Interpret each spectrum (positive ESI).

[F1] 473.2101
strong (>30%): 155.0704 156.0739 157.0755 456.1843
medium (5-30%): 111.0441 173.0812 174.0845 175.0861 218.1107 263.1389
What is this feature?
Losses from the precursor: NH3 to 456.1843. Fragments with one fitting formula: 173.0812 C8H13O4+, 155.0704 C8H11O3+, 111.0441 C6H7O2+. Observed at 499 s.

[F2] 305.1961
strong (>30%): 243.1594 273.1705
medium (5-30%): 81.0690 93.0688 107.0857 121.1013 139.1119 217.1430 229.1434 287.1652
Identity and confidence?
Losses from the precursor: CH4O to 273.1705. Ion formula probably C15H29O6+. Confidence 0.81. Observed at 503 s.

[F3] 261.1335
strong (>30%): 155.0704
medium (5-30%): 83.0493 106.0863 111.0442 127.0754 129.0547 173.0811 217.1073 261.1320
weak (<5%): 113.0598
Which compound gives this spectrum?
Reads as magnesium adduct ion (MgC12H19N3O2+). Confidence 0.65. Observed at 506 s.

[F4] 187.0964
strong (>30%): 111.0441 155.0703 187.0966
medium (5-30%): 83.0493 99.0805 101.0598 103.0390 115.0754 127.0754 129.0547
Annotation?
Losses from the precursor: CH4O to 155.0703. Ion C9H15O4+, likely [M+H]+ of C9H14O4; structure open. Confidence 0.75. Observed at 515 s.

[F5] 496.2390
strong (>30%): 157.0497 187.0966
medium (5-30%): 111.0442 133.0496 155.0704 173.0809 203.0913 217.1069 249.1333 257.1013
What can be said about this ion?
Ion formula probably C21H38NO12+. Confidence 0.53. Observed at 515 s.

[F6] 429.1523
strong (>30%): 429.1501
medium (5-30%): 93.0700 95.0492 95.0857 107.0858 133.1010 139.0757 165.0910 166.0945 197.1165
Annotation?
Ion formula probably C21H26NaO8+. Confidence 0.58. Observed at 518 s.

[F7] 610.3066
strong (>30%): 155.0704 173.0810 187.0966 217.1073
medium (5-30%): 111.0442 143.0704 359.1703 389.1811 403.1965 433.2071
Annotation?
Ion C27H48NO14+, likely [M+NH4]+ of C27H44O14; structure open. Confidence 0.82. Observed at 519 s.

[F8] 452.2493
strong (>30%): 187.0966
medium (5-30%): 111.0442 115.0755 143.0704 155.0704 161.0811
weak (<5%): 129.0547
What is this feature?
Ion formula probably C20H38NO10+. Confidence 0.79. Observed at 521 s.
Chance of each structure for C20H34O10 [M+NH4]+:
CCCC(=O)C(C)(O)C(=O)OCCOCCOCCOC(=O)C(C)(O)C(=O)CCC 0.17
C=C(C)C(=O)OCC(O)COCCOCCOCCOCC(O)COC(=O)C(=C)C 0.04
CC=CC(=O)OCC(O)COCCOCCOCCOCC(O)COC(=O)C=CC 0.04
other 0.75

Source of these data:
Source given for the study: environmental samples
Acquired on: Q Exactive
Study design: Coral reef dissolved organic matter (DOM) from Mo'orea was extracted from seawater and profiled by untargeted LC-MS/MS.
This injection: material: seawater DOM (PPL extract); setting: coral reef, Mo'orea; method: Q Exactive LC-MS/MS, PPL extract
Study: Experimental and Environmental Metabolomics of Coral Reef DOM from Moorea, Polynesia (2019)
